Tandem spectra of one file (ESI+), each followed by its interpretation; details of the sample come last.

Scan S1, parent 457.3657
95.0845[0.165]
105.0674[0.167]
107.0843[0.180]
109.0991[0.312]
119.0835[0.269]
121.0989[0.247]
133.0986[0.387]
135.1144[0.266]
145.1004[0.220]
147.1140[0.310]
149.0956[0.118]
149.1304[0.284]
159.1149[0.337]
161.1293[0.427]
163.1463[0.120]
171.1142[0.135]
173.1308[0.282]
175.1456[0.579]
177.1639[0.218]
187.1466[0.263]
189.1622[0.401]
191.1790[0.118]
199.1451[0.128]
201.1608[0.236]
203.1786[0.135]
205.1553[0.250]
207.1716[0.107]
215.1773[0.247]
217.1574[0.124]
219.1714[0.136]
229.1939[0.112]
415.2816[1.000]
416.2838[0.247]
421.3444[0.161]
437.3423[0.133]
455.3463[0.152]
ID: Likely formula C30H48O3 ([M+H]+, ion C30H49O3+). Likely class: Prenol lipids. Estimated probability 0.73. Eluted at 5.9 min.
Peak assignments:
- 421.3444 C30H45O+
- 229.1939 C17H25+
- 219.1714 C15H23O+
- 217.1574 C15H21O+
- 215.1773 C16H23+
- 207.1716 C14H23O+
- 205.1553 C14H21O+
- 201.1608 C15H21+
- 199.1451 C15H19+
- 189.1622 C14H21+
- 187.1466 C14H19+
- 175.1456 C13H19+
- 173.1308 C13H17+
- 171.1142 C13H15+
- 163.1463 C12H19+
- 159.1149 C12H15+
- 149.1304 C11H17+
- 145.1004 C11H13+
- 135.1144 C10H15+
- 133.0986 C10H13+
- 121.0989 C9H13+
- 119.0835 C9H11+
- 109.0991 C8H13+
- 107.0843 C8H11+
- 95.0845 C7H11+

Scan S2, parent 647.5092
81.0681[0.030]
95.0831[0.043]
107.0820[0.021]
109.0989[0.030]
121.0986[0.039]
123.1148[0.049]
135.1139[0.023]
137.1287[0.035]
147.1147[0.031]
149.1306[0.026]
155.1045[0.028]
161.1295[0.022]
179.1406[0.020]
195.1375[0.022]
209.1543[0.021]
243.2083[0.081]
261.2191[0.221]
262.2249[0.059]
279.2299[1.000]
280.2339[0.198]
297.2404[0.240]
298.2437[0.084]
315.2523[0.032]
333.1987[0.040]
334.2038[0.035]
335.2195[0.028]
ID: Tentative composition C36H71O9+. This scan alone may not settle the call. Estimated probability 0.70. Eluted at 6.0 min.
Peak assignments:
- 297.2404 C18H33O3+
- 279.2299 C18H31O2+
- 261.2191 C18H29O+
- 243.2083 C18H27+
- 123.1148 C9H15+
Structure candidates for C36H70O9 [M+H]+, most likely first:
- 0.13 O=C(O)CCCCCCCC(O)C(O)CCCCCCCCOC(=O)CCCCCCCC(O)C(O)CCCCCCCCO
- 0.87 none of these

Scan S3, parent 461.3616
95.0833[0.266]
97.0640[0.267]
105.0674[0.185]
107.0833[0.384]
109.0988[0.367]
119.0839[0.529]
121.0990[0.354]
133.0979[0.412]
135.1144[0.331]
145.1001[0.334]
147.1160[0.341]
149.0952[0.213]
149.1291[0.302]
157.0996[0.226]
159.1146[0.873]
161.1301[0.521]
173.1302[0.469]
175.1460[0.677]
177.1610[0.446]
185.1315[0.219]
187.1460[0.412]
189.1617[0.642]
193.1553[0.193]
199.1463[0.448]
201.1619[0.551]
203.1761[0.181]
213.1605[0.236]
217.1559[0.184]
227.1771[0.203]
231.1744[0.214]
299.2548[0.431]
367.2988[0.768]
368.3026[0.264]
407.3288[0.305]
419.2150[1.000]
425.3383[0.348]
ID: Tentative composition C29H49O4+. Estimated probability 0.69. Eluted at 6.1 min.
Peak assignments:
- 425.3383 C29H45O2+
- 407.3288 C29H43O+
- 299.2548 C18H35O3+
- 227.1771 C17H23+
- 217.1559 C15H21O+
- 213.1605 C16H21+
- 203.1761 C15H23+
- 201.1619 C15H21+
- 199.1463 C15H19+
- 193.1553 C13H21O+
- 189.1617 C14H21+
- 187.1460 C14H19+
- 185.1315 C14H17+
- 177.1610 C13H21+
- 175.1460 C13H19+
- 173.1302 C13H17+
- 161.1301 C12H17+
- 159.1146 C12H15+
- 157.0996 C12H13+
- 149.0952 C10H13O+
- 147.1160 C11H15+
- 145.1001 C11H13+
- 135.1144 C10H15+
- 121.0990 C9H13+
- 119.0839 C9H11+
- 107.0833 C8H11+
- 97.0640 C6H9O+

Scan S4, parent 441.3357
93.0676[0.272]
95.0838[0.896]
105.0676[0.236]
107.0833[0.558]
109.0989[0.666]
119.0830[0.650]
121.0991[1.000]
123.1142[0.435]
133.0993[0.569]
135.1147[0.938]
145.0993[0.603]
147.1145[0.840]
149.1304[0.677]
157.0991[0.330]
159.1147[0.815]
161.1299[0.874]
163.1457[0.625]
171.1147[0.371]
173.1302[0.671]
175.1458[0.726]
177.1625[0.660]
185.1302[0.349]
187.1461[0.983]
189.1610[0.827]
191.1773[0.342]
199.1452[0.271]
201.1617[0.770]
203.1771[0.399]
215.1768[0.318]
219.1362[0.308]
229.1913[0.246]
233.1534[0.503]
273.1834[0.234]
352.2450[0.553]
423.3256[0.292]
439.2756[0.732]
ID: The ion is C29H45O3+. This scan alone may not settle the call. Estimated probability 0.92. Eluted at 6.2 min.
Peak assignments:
- 273.1834 C18H25O2+
- 229.1913 C17H25+
- 219.1362 C14H19O2+
- 215.1768 C16H23+
- 203.1771 C15H23+
- 201.1617 C15H21+
- 199.1452 C15H19+
- 191.1773 C14H23+
- 189.1610 C14H21+
- 187.1461 C14H19+
- 185.1302 C14H17+
- 177.1625 C13H21+
- 175.1458 C13H19+
- 173.1302 C13H17+
- 171.1147 C13H15+
- 163.1457 C12H19+
- 161.1299 C12H17+
- 159.1147 C12H15+
- 157.0991 C12H13+
- 149.1304 C11H17+
- 147.1145 C11H15+
- 145.0993 C11H13+
- 135.1147 C10H15+
- 133.0993 C10H13+
- 121.0991 C9H13+
- 109.0989 C8H13+
- 107.0833 C8H11+
- 95.0838 C7H11+

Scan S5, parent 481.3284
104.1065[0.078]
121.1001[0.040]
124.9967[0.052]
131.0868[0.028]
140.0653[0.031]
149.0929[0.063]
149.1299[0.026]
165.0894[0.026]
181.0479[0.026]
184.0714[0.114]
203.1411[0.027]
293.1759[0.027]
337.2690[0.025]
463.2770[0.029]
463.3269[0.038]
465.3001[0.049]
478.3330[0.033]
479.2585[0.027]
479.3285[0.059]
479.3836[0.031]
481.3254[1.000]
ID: Fragments with one fitting formula: 121.1001 C9H13+, 104.1065 C5H14NO+. Possible markers: 104.1065 (choline). Eluted at 6.3 min.

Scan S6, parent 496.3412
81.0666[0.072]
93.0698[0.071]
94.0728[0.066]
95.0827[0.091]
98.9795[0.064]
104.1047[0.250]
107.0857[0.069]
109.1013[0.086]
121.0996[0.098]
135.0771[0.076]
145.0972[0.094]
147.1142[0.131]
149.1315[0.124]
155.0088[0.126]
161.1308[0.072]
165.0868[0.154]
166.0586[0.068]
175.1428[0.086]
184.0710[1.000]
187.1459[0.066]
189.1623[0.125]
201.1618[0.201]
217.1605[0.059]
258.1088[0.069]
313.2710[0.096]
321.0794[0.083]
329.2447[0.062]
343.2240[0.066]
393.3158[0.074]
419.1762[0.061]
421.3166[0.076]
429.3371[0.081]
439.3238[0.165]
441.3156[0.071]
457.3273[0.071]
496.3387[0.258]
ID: The ion is C24H51NO7P+. This scan alone may not settle the call. Estimated probability 0.94. Eluted at 6.6 min.
Peak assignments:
- 496.3387 C24H51NO7P+ (precursor)
- 329.2447 C22H33O2+
- 313.2710 C19H37O3+
- 201.1618 C15H21+
- 189.1623 C14H21+
- 187.1459 C14H19+
- 184.0710 C5H15NO4P+
- 161.1308 C12H17+
- 155.0088 C3H8O5P+
- 149.1315 C11H17+
- 147.1142 C11H15+
- 121.0996 C9H13+
- 93.0698 C7H9+

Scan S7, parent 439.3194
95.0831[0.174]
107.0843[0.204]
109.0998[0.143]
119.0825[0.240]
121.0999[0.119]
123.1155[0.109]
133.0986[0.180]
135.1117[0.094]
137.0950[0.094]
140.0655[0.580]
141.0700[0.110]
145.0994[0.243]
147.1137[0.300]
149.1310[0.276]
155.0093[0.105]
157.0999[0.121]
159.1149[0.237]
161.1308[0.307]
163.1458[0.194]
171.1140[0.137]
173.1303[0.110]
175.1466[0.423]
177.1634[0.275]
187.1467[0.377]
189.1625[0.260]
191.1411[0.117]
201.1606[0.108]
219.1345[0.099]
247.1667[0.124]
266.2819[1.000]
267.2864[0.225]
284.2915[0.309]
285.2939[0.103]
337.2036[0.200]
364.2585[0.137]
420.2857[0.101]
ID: Fragments with one fitting formula: 173.1303 C13H17+, 163.1458 C12H19+, 161.1308 C12H17+, 159.1149 C12H15+, 157.0999 C12H13+, 149.1310 C11H17+, 145.0994 C11H13+, 137.0950 C9H13O+, 123.1155 C9H15+, 121.0999 C9H13+, 109.0998 C8H13+, 107.0843 C8H11+. Eluted at 6.6 min.

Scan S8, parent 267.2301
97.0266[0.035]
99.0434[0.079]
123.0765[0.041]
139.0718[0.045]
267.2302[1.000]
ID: Tentative composition C17H31O2+. This scan alone may not settle the call. Estimated probability 0.73. Eluted at 6.9 min.
Peak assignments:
- 267.2302 C17H31O2+ (precursor)
- 99.0434 C5H7O2+
- 97.0266 C5H5O2+
Structure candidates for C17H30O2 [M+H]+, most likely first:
- 0.07 CCOC(CC)CCCCC1CCC2CC(=O)CC12
- 0.04 5-Tridecylfuran-2(5H)-one, CCCCCCCCCCCCCC1C=CC(=O)O1
- 0.03 2-[(1E,3E)-2,3,8,8-tetramethylnona-1,3-dienyl]-1,3-dioxane, CC(=CCCCC(C)(C)C)C(C)=CC1OCCCO1
- 0.86 none of these

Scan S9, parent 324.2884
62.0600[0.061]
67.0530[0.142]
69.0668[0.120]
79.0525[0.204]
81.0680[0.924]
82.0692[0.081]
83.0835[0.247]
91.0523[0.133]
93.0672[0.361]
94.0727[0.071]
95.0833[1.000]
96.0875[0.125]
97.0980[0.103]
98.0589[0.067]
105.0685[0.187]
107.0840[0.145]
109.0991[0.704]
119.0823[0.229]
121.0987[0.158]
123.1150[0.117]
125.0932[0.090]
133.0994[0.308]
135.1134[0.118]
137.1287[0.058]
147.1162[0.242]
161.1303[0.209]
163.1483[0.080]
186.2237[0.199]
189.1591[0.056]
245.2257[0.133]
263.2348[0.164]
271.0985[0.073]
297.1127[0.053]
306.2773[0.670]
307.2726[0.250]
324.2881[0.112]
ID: The ion is C20H38NO2+. Estimated probability 1.00. Eluted at 7.1 min.
Peak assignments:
- 324.2881 C20H38NO2+ (precursor)
- 306.2773 C20H36NO+
- 263.2348 C18H31O+
- 161.1303 C12H17+
- 147.1162 C11H15+
- 133.0994 C10H13+
- 123.1150 C9H15+
- 121.0987 C9H13+
- 109.0991 C8H13+
- 107.0840 C8H11+
- 105.0685 C8H9+
- 98.0589 C5H8NO+
- 91.0523 C7H7+
- 83.0835 C6H11+
- 81.0680 C6H9+
- 79.0525 C6H7+
- 67.0530 C5H7+
- 62.0600 C2H8NO+

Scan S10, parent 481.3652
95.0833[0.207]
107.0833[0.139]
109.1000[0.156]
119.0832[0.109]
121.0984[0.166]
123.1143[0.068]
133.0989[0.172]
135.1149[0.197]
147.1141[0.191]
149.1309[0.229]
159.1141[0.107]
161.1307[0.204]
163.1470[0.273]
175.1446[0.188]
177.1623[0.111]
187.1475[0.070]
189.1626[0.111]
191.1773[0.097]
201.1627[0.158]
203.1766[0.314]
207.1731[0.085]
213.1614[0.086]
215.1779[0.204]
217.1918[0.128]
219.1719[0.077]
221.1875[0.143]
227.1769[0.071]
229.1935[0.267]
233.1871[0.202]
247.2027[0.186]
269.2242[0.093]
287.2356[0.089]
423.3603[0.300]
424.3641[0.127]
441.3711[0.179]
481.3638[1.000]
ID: Fragments with one fitting formula: 163.1470 C12H19+, 161.1307 C12H17+, 149.1309 C11H17+, 135.1149 C10H15+, 133.0989 C10H13+, 109.1000 C8H13+. Eluted at 7.3 min.

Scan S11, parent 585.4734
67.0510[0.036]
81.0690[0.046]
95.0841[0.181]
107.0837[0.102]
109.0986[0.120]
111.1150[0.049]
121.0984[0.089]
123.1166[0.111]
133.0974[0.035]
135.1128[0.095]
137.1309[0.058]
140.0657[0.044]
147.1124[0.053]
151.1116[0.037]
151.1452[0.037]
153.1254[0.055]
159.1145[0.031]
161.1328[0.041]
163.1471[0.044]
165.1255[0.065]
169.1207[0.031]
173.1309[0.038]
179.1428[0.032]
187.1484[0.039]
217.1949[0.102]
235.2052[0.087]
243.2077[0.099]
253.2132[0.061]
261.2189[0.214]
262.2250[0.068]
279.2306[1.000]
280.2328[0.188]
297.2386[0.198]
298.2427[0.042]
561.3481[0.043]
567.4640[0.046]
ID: Tentative composition C34H65O7+. This ion alone may not settle the call. Eluted at 7.3 min.

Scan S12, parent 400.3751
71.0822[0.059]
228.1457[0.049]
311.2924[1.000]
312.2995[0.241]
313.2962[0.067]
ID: [M]+ of C24H50NO3; a weak lead is 2-hydroxyethyl-dimethyl-(2-octadecanoyloxyethyl)azanium, CCCCCCCCCCCCCCCCCC(=O)OCC[N+](C)(C)CCO or something close to it. Estimated probability 0.59. Eluted at 7.4 min.
Peak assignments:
- 311.2924 C20H39O2+
Structure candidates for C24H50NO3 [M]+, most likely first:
- 0.59 2-hydroxyethyl-dimethyl-(2-octadecanoyloxyethyl)azanium, CCCCCCCCCCCCCCCCCC(=O)OCC[N+](C)(C)CCO
- 0.41 none of these

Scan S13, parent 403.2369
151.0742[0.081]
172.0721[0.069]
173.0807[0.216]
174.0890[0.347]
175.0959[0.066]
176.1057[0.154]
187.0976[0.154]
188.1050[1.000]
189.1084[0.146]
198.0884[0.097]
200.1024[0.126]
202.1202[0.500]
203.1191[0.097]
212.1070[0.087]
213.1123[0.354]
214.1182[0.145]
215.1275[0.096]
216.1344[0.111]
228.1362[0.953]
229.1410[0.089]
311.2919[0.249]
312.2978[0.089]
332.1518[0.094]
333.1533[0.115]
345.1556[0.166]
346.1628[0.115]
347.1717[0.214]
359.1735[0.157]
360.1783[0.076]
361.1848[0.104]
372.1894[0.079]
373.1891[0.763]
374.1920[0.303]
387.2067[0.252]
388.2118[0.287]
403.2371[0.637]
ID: Possibly a dimer of the ion at 202.1202. Mass differences fit C4H8 to 347.1717. Tentative formulas, best first: C26H31N2O2+, score 0.54. Top candidate: [M+H]+ of C26H30N2O2. Assuming C26H31N2O2+: main product ions: 373.1891 C24H25N2O2+, 372.1894 C25H26NO2+, 361.1848 C23H25N2O2+, 359.1735 C23H23N2O2+, 347.1717 C22H23N2O2+, 345.1556 C22H21N2O2+, 228.1362 C15H18NO+, 216.1344 C14H18NO+, 202.1202 C13H16NO+, 198.0884 C13H12NO+, 188.1050 C12H14NO+, 176.1057 C11H14NO+, 174.0890 C11H12NO+, 151.0742 C9H11O2+. Eluted at 7.4 min.

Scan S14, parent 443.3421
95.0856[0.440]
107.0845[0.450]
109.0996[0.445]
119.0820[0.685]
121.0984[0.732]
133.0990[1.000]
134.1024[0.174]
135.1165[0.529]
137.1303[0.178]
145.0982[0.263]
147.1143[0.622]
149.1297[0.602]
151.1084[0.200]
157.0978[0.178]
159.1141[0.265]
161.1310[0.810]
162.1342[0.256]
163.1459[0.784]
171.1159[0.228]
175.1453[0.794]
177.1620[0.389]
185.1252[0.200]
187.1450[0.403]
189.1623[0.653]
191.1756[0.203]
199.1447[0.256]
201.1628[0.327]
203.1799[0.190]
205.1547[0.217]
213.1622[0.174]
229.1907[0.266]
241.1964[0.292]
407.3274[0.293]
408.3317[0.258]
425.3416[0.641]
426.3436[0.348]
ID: Fragments with one fitting formula: 171.1159 C13H15+, 163.1459 C12H19+, 161.1310 C12H17+, 147.1143 C11H15+, 137.1303 C10H17+, 133.0990 C10H13+, 109.0996 C8H13+, 107.0845 C8H11+. Eluted at 7.5 min.

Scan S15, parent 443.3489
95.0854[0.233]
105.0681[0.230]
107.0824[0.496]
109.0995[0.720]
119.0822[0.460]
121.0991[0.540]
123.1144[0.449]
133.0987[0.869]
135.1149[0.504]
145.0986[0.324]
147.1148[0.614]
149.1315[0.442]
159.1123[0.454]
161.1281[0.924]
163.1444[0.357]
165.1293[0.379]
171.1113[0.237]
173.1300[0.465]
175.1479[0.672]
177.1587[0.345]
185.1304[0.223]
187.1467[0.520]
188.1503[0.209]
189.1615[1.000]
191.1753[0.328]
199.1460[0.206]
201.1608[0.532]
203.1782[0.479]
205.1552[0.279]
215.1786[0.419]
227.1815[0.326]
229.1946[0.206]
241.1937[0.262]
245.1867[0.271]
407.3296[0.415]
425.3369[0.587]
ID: Likely formula C29H46O3 ([M+H]+, ion C29H47O3+). Estimated probability 0.76. Eluted at 7.5 min.
Peak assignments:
- 425.3369 C29H45O2+
- 245.1867 C17H25O+
- 241.1937 C18H25+
- 205.1552 C14H21O+
- 203.1782 C15H23+
- 201.1608 C15H21+
- 199.1460 C15H19+
- 189.1615 C14H21+
- 187.1467 C14H19+
- 185.1304 C14H17+
- 173.1300 C13H17+
- 149.1315 C11H17+
- 147.1148 C11H15+
- 145.0986 C11H13+
- 135.1149 C10H15+
- 133.0987 C10H13+
- 123.1144 C9H15+
- 121.0991 C9H13+
- 109.0995 C8H13+
- 105.0681 C8H9+
- 95.0854 C7H11+

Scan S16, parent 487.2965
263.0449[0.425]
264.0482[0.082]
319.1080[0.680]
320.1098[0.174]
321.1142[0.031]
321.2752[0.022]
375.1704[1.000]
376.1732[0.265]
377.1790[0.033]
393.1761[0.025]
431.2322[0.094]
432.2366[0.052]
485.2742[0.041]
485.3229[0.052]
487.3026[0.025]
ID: Tentative composition C29H44O4P+. This scan alone may not settle the call. Eluted at 7.5 min.

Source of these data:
Species: Mus musculus
MS platform: maXis
Study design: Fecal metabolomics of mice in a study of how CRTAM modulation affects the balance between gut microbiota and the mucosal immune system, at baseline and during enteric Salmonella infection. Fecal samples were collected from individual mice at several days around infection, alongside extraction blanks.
This injection: extract: 50% methanol; health: healthy; treatment: Salmonella infection; material: feces; time: day 10; method: C18 reverse phase, positive ESI, Bruker maXis Impact; sex: female
Project: SEED - Mouse Fecal Samples
Keywords: mouse, fecal, CMI, SEED
Repository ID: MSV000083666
